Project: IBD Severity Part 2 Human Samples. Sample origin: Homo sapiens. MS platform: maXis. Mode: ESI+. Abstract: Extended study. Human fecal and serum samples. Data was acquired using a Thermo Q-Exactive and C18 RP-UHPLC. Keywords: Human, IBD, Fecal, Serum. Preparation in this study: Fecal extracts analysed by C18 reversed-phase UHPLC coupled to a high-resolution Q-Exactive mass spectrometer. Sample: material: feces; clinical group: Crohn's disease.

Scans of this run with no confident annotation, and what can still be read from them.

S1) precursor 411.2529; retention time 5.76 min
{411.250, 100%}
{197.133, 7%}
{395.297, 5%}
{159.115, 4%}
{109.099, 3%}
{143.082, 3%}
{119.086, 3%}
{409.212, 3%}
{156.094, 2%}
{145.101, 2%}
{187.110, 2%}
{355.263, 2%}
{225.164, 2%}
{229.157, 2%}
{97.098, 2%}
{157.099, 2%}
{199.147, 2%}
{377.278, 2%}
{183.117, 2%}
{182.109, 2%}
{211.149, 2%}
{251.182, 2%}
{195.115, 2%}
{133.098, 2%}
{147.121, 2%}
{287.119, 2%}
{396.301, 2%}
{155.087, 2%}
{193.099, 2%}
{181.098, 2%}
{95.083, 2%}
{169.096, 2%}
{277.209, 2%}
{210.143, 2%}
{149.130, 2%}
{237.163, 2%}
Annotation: Ion formula C24H36NaO4+; adduct and structure open. A better scan would help confirm this.

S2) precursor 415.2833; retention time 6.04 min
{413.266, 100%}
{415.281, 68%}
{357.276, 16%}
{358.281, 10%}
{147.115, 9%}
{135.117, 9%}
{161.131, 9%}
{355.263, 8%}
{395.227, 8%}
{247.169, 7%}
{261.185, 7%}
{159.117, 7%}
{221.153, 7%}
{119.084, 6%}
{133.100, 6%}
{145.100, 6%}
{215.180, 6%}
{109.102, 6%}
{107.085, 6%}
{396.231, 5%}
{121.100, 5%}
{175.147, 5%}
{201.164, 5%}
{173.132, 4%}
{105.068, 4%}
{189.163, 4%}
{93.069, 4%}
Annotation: Ion formula C24H40NaO4+; adduct and structure open.

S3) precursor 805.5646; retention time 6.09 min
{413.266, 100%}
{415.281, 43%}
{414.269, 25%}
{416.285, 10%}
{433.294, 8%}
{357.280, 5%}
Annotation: [M+Na]+ of C48H78O8; a weak lead is CC(CCC(=O)O)C1CCC2C3C(O)CC4CC(OC(=O)CCC(C)C5CCC6C7C(O)CC8CC(O)CCC8(C)C7CC(O)C56C)CCC4(C)C3CCC12C or something close to it. This ion alone may not settle the call.
Peak formulas, by exact mass: 413.266 C26H37O4+

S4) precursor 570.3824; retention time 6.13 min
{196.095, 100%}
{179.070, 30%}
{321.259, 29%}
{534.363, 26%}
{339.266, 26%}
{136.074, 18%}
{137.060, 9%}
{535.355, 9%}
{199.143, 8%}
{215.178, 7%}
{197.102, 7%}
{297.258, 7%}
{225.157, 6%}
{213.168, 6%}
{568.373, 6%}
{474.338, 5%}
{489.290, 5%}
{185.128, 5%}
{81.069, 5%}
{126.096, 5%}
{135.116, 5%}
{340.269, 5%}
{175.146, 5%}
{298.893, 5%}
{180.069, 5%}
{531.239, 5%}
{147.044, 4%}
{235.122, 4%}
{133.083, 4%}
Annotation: C34H52NO6+; most likely C34H51NO6 as [M+H]+. No structure assigned.
Chance of each structure for C34H51NO6 [M+H]+: COC(=O)C(Cc1ccc(O)cc1)NC(=O)CCC(C)C1CCC2C3C(O)CC4CC(O)CCC4(C)C3CCC12C (in silico): 8%; COc1ccc(CC(NC(=O)CCC(C)C2CCC3C4C(O)CC5CC(O)CCC5(C)C4CCC23C)C(=O)O)cc1 (in silico): 5%; COc1ccc(CC(NC(=O)CCC(C)C2CCC3C4CCC5CC(O)CCC5(C)C4CC(O)C23C)C(=O)O)cc1 (in silico): 3%; COC(=O)C(Cc1ccc(O)cc1)NC(=O)CCC(C)C1CCC2C3CCC4CC(O)CCC4(C)C3CC(O)C12C (in silico): 3%; not listed: 81%
Peak formulas, by exact mass: 81.069 C6H9+; 135.116 C10H15+; 136.074 C8H10NO+; 175.146 C13H19+; 179.070 C10H11O3+; 196.095 C10H14NO3+; 197.102 C7H17O6+; 215.178 C16H23+; 321.259 C17H37O5+; 339.266 C24H35O+

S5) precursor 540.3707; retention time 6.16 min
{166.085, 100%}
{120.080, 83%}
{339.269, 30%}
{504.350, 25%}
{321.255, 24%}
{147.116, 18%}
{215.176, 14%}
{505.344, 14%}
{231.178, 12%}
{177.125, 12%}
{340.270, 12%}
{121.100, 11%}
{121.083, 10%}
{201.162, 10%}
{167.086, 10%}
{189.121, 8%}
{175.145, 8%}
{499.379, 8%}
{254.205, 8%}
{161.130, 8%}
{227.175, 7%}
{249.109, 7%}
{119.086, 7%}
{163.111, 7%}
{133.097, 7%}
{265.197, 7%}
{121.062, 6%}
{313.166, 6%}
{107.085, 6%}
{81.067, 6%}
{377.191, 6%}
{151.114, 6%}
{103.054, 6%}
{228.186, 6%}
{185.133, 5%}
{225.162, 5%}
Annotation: Tentatively Phe-DCA, CC(CCC(=O)NC(Cc1ccccc1)C(=O)O)C1CCC2C3CCC4CC(O)CCC4(C)C3CC(O)C12C (C33H49NO5, [M+H]+). Class: Steroids and steroid derivatives.
Chance of each structure for C33H49NO5 [M+H]+: Phe-DCA, CC(CCC(=O)NC(Cc1ccccc1)C(=O)O)C1CCC2C3CCC4CC(O)CCC4(C)C3CC(O)C12C: 69%; Phenylalanine conjugated chenodeoxycholic acid, CC(CCC(=O)NC(Cc1ccccc1)C(=O)O)C1CCC2C3C(O)CC4CC(O)CCC4(C)C3CCC12C: 4%; not listed: 27%
Peak formulas, by exact mass: 103.054 C8H7+; 107.085 C8H11+; 120.080 C8H10N+; 121.100 C9H13+; 147.116 C11H15+; 161.130 C12H17+; 163.111 C11H15O+; 166.085 C9H12NO2+; 177.125 C12H17O+; 201.162 C15H21+; 215.176 C16H23+; 225.162 C17H21+; 249.109 C14H17O4+; 321.255 C24H33+

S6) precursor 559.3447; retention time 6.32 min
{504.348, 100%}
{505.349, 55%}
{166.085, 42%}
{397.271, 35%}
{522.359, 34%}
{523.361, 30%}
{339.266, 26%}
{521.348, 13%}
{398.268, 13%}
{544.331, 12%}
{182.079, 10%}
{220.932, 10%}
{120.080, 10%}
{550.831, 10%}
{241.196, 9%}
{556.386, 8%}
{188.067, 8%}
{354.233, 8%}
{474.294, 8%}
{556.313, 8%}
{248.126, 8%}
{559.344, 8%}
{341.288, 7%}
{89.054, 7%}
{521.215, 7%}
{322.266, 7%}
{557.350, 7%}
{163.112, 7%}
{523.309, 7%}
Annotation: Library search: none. No formula scored well. Losses from the precursor: HCl to 523.361. Fragments with one fitting formula: 120.080 C8H10N+.

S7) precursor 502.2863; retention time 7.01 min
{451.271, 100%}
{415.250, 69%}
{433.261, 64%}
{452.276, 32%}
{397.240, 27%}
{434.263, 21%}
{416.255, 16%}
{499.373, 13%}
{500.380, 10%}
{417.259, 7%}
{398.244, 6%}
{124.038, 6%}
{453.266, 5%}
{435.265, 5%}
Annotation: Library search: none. Candidate ion formulas, none certain: C25H44NO7S+, score 0.12.

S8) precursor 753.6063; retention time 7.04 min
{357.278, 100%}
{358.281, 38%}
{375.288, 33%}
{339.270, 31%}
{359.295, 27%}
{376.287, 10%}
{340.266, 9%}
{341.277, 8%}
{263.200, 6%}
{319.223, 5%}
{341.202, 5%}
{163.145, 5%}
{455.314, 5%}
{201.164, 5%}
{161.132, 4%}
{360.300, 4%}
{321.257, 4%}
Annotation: Ion formula probably C48H81O6+. Class: Steroids and steroid derivatives.
Peak formulas, by exact mass: 161.132 C12H17+; 319.223 C20H31O3+; 321.257 C24H33+; 357.278 C24H37O2+; 375.288 C24H39O3+; 455.314 C29H43O4+

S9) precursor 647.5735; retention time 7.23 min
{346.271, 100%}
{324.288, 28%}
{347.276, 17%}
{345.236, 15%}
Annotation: Ion formula probably C40H75N2O4+.
Peak formulas, by exact mass: 324.288 C20H38NO2+; 346.271 C22H36NO2+

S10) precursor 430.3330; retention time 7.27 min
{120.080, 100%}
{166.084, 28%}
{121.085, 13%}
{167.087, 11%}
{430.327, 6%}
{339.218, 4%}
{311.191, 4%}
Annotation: Tentatively the lipid FA 18:1 amide of phenylalanine (C27H43NO3, [M+H]+).
Peak formulas, by exact mass: 120.080 C8H10N+; 166.084 C9H12NO2+; 430.327 C27H44NO3+ (precursor)

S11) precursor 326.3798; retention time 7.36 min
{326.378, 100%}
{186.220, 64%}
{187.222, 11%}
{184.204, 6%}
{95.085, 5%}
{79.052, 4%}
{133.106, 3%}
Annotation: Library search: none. Candidate ion formulas, none certain: C22H48N+, score 0.74. Under C22H48N+: main product ions: 186.220 C12H28N+, 184.204 C12H26N+.

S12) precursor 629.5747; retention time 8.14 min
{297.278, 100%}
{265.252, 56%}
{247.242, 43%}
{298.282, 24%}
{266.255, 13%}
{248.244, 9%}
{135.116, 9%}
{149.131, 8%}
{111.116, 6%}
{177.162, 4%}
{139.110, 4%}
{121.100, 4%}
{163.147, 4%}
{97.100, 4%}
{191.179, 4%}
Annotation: Ion formula C38H77O6+; adduct and structure open.

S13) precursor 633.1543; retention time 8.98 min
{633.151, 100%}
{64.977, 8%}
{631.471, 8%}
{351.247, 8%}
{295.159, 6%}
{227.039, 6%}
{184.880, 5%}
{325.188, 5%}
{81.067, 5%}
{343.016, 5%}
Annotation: Reads as siloxane background ion. A better scan would help confirm this.

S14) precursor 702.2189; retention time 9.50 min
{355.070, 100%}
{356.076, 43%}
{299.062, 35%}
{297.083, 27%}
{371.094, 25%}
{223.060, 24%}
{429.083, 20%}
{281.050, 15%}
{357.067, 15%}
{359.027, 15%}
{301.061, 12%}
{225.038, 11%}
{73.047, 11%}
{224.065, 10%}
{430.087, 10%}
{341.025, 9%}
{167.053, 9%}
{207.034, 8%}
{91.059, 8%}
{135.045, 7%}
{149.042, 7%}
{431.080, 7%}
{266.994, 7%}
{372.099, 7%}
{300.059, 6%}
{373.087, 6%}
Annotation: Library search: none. Candidate ion formulas, none certain: C37H36NO13+, score 0.12.

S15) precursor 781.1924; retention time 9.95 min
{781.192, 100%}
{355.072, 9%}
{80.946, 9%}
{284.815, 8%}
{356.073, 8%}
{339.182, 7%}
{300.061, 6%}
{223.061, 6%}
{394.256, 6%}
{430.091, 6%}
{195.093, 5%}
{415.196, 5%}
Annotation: Reads as siloxane background ion. A better scan would help confirm this.

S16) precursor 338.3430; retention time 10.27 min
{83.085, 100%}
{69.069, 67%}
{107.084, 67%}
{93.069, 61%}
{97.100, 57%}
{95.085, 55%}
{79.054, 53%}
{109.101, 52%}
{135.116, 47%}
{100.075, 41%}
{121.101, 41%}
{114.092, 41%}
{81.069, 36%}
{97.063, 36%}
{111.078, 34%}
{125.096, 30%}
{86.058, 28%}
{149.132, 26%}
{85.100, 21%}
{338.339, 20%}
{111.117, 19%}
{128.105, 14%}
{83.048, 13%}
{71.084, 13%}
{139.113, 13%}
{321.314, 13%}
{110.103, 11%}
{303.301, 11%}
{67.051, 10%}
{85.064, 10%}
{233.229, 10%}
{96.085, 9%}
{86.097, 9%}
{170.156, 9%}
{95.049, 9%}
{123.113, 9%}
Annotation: C22H44NO+; most likely C22H43NO as [M+H]+. No structure assigned.
Peak formulas, by exact mass: 69.069 C5H9+; 79.054 C6H7+; 81.069 C6H9+; 83.048 C5H7O+; 83.085 C6H11+; 85.064 C5H9O+; 85.100 C6H13+; 86.058 C4H8NO+; 86.097 C5H12N+; 93.069 C7H9+; 95.049 C6H7O+; 95.085 C7H11+; 97.063 C6H9O+; 97.100 C7H13+; 100.075 C5H10NO+; 107.084 C8H11+; 109.101 C8H13+; 111.117 C8H15+; 121.101 C9H13+; 128.105 C7H14NO+; 135.116 C10H15+; 149.132 C11H17+; 303.301 C22H39+ loss of H2O + NH3; 321.314 C22H41O+ loss of NH3; 338.339 C22H44NO+ (precursor)
